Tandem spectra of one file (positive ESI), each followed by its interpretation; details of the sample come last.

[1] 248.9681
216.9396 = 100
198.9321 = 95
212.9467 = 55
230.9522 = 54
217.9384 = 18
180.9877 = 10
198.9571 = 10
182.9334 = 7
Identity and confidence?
Likely inorganic or metal-containing ion. tR 39 s.

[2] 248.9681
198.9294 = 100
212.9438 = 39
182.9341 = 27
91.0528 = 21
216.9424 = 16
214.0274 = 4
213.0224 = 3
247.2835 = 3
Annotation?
Likely inorganic or metal-containing ion. tR 40 s.

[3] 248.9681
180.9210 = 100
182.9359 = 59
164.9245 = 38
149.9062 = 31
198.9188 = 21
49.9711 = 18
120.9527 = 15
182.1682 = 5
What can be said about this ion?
Likely inorganic or metal-containing ion. tR 40 s.

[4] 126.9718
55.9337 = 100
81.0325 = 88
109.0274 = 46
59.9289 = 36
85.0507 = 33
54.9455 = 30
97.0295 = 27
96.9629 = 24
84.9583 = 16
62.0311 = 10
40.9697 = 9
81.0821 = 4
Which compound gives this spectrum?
Ion formula probably C3H5Cl2O+. This scan alone may not settle the call. Much of the strong signal is not assigned to this ion. tR 40 s.

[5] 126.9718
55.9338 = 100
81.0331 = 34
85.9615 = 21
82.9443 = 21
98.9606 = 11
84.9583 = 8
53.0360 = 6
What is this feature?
Likely inorganic or metal-containing ion. tR 40 s.

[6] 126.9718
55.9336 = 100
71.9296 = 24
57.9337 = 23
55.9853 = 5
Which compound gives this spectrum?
Likely inorganic or metal-containing ion. tR 40 s.

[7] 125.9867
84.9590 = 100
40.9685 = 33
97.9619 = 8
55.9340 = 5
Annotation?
Likely inorganic or metal-containing ion. tR 40 s.

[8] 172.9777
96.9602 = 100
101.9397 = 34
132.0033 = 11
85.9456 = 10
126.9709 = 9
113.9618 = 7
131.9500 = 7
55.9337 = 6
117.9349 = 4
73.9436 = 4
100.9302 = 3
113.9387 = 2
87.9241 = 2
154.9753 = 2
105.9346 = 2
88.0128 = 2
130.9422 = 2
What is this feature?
Likely inorganic or metal-containing ion. tR 41 s.

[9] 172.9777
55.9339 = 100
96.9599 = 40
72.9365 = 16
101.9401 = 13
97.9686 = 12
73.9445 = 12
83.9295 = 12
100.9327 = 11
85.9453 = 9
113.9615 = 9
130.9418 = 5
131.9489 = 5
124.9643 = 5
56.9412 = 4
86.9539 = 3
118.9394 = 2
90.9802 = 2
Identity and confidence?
Likely inorganic or metal-containing ion. tR 41 s.

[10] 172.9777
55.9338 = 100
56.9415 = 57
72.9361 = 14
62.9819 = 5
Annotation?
Likely inorganic or metal-containing ion. tR 41 s.

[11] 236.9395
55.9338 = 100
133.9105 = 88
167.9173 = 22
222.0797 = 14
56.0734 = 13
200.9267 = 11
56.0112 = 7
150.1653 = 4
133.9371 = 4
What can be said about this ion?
Likely inorganic or metal-containing ion. tR 41 s.

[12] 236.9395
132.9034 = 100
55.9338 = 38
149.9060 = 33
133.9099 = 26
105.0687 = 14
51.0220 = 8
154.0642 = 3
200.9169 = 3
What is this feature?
Likely inorganic or metal-containing ion. tR 41 s.

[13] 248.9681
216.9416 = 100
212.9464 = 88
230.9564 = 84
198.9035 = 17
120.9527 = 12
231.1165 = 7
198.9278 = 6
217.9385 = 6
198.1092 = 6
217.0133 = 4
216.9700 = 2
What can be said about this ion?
Likely inorganic or metal-containing ion. tR 41 s.

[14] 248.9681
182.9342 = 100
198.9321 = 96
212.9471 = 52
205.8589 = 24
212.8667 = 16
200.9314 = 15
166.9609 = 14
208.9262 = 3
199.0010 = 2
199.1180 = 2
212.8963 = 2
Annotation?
Likely inorganic or metal-containing ion. tR 42 s.

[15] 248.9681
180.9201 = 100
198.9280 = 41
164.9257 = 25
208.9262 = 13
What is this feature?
Likely inorganic or metal-containing ion. tR 42 s.

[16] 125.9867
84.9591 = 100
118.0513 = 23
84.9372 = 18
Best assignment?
Likely inorganic or metal-containing ion. This scan alone may not settle the call. tR 42 s.

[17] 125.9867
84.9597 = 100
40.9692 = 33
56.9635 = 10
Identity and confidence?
Likely inorganic or metal-containing ion. tR 42 s.

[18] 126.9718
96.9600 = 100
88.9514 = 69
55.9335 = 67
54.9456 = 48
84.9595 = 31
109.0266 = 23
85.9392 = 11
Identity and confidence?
Ion formula probably C3H5Cl2O+. This scan alone may not settle the call. Much of the strong signal is not assigned to this ion. tR 42 s.

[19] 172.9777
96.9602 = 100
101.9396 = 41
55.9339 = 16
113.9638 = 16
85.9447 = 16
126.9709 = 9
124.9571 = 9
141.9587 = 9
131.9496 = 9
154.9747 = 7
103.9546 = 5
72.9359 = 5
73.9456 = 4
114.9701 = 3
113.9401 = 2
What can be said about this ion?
Likely inorganic or metal-containing ion. tR 43 s.

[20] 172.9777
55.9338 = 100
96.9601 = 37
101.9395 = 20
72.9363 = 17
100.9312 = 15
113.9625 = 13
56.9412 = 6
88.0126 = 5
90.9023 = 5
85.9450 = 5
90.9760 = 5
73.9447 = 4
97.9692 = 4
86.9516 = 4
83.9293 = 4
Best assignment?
Likely inorganic or metal-containing ion. tR 43 s.

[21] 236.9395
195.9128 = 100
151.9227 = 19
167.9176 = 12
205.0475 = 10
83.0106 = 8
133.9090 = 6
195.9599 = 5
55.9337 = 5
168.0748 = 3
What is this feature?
Likely inorganic or metal-containing ion. tR 43 s.

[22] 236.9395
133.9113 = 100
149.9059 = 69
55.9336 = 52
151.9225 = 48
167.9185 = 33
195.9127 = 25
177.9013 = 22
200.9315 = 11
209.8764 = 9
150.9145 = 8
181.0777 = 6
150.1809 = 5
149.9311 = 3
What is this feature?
Likely inorganic or metal-containing ion. tR 43 s.

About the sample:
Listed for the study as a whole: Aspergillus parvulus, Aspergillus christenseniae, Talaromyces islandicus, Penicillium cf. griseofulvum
Acquired on: 6545 Q-TOF LC/MS
Study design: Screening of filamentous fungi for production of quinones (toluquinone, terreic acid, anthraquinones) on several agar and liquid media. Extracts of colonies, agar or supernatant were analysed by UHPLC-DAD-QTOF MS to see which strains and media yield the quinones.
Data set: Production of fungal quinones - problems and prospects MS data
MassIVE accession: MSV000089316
